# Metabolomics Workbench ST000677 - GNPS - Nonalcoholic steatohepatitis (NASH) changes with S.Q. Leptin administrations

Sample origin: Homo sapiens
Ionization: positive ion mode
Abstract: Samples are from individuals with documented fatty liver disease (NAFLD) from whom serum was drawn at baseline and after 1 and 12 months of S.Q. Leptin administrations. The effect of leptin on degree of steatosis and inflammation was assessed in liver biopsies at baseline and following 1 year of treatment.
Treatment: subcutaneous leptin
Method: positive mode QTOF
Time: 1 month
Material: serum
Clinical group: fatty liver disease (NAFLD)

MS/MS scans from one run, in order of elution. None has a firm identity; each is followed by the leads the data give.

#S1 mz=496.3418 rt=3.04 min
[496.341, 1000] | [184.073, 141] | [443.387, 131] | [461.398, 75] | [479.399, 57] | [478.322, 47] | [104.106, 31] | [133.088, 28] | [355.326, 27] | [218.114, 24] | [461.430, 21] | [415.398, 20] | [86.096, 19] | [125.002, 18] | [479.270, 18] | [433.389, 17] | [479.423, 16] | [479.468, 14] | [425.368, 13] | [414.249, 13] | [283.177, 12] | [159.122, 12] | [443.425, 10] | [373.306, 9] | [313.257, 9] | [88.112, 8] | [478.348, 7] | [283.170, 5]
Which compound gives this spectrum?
Best ion formula, uncertain: C24H51NO7P+.

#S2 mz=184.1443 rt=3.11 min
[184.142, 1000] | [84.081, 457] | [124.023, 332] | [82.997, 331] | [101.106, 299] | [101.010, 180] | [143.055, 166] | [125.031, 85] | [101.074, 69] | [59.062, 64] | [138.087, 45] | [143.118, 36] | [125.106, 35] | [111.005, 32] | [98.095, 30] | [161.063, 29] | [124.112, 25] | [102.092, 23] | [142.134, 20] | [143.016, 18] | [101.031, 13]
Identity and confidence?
By mass alone: 124.112 C8H14N+, 102.092 C5H12NO+, 101.106 C5H13N2+, 84.081 C5H10N+. Possible markers: 84.081 (lysine or pipecolate immonium).

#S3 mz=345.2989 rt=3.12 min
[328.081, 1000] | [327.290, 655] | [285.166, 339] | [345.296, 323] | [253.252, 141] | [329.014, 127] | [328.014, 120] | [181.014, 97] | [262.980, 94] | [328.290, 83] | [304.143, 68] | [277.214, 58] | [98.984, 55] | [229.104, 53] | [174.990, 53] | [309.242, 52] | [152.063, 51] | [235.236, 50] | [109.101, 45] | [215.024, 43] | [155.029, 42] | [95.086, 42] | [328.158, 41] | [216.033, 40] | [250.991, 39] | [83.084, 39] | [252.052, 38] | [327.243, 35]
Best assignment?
Ion formula C20H41O4+; adduct and structure open.

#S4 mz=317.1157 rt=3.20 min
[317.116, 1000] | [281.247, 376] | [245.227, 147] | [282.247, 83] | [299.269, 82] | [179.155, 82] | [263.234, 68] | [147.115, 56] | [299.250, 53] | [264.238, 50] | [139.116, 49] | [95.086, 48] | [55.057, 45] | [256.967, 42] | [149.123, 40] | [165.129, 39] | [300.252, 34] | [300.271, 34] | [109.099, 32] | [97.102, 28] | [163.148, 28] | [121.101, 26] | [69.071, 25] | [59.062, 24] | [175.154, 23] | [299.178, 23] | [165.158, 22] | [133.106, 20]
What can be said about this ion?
Best ion formula, uncertain: C16H22KO4+. Another ion of the same compound would help confirm this.

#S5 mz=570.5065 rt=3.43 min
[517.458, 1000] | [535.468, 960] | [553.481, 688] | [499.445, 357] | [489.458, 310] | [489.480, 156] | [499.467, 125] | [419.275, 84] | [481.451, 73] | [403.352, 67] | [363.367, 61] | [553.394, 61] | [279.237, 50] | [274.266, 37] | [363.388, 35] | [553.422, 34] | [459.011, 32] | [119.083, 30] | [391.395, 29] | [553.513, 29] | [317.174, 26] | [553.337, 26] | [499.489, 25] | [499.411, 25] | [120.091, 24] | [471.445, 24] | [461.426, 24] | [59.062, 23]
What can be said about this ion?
Ranked ion formulas (unconfirmed): C34H68NO5+, score 0.16. Mass differences fit H2O + NH3 to 535.468.

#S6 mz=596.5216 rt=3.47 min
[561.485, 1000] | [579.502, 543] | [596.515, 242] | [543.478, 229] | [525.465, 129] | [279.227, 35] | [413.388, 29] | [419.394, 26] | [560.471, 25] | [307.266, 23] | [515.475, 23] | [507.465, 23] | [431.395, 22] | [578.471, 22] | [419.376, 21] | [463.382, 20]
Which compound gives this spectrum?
Best ion formula, uncertain: C36H70NO5+. Confidence 0.76.
Assigned peaks: 525.465 C36H61O2+ (H9NO3 lost); 543.478 C36H63O3+ (2 H2O + NH3 lost); 561.485 C36H65O4+ (H2O + NH3 lost)

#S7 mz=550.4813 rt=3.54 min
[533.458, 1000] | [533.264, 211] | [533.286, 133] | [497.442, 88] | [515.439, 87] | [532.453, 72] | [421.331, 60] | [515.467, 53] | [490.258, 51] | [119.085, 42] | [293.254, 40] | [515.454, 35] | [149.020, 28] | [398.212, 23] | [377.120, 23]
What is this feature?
Ranked ion formulas (unconfirmed): C34H64NO4+, score 0.42.

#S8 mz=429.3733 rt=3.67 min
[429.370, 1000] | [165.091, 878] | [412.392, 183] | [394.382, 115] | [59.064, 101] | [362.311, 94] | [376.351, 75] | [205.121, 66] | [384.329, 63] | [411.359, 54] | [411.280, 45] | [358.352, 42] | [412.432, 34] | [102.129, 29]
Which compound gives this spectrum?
Likely formula C29H48O2 ([M+H]+, ion C29H49O2+). Likely class: Prenol lipids. This scan alone may not settle the call. Confidence 0.79.
Assigned peaks: 165.091 C10H13O2+; 205.121 C13H17O2+; 411.359 C29H47O+ (H2O lost); 429.370 precursor
Ranked candidates for C29H48O2 [M+H]+: Cc1c(C)c2c(c(C)c1O)CCC(C)(C=CCC(C)CCCC(C)CCCC(C)C)O2: 17%; Cc1c(C)c2c(c(C)c1O)CCC(C)(CCCC(C)CCCC(C)CCC1CC1C)O2: 5%; C=C(C)C(CCC(C)CCCC(C)C)CCC1(C)CCc2c(C)c(O)c(C)c(C)c2O1: 4%; CCCCCCCCCCCCCC=CCC1(C)CCc2c(C)c(O)c(C)c(C)c2O1: 3%; none of these: 71%

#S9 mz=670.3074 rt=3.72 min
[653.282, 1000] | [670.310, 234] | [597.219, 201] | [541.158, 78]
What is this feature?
Ranked ion formulas (unconfirmed): C36H43F3N3O6+, score 0.11.

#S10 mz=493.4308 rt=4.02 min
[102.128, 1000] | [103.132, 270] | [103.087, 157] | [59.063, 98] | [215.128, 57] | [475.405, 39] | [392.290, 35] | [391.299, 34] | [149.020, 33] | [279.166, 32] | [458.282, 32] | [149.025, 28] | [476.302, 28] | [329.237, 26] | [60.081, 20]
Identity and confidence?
By mass alone: 103.087 C4H11N2O+, 102.128 C6H16N+.

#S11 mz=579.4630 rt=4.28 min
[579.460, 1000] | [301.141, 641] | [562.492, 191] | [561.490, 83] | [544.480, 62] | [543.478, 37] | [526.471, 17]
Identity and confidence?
Ranked ion formulas (unconfirmed): C35H63O6+, score 0.11.

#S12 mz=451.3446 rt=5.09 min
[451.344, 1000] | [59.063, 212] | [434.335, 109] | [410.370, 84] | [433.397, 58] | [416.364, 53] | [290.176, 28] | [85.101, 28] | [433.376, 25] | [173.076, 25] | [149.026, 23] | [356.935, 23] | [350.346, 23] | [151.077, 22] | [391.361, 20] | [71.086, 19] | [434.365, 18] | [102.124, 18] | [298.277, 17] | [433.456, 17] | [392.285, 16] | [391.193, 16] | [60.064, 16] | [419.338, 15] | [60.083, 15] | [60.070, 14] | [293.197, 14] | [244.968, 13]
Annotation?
By mass alone: 85.101 C6H13+, 71.086 C5H11+.

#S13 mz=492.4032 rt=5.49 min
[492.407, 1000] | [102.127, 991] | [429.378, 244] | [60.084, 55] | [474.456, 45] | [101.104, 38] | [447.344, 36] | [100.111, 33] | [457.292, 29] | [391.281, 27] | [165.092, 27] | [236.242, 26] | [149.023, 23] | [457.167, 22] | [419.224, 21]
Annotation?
Ranked ion formulas (unconfirmed): C30H54NO4+, score 0.24. By mass alone: 102.127 C6H16N+.

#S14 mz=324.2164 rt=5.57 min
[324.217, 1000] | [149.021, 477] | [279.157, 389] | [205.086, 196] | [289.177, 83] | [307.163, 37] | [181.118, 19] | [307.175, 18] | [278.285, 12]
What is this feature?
Mass differences fit H2O + NH3 to 289.177, C2H7N to 279.157.

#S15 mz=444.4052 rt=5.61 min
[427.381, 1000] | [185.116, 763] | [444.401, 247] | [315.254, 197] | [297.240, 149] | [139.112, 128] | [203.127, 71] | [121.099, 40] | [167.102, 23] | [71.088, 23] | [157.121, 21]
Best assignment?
Ion formula C26H54NO4+; adduct and structure open. Another ion of the same compound would help confirm this.

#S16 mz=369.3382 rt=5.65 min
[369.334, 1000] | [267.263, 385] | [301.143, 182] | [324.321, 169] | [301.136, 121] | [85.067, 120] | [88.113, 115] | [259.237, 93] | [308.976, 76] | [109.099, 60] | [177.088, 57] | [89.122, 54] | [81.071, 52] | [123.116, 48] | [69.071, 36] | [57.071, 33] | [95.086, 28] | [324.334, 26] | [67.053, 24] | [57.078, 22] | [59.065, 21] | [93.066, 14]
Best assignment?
Ion formula C23H45O3+; adduct and structure open. This scan alone may not settle the call.

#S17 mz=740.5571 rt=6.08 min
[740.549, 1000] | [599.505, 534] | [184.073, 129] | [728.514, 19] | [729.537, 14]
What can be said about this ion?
Ranked ion formulas (unconfirmed): C42H79NO7P+, score 0.29.

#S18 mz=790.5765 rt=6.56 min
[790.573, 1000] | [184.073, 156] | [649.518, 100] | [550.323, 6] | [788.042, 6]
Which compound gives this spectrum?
Likely the lipid PC O-38:7 (C46H80NO7P, [M+H]+). Confidence 0.86.
Assigned peaks: 184.073 C5H15NO4P+; 790.573 precursor

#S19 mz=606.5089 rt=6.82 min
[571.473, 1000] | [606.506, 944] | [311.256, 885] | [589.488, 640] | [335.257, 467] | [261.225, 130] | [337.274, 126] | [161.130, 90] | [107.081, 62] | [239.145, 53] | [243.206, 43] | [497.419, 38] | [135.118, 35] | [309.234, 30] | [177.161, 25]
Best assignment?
Best ion formula, uncertain: C35H69NNaO5+. Another ion of the same compound would help confirm this.
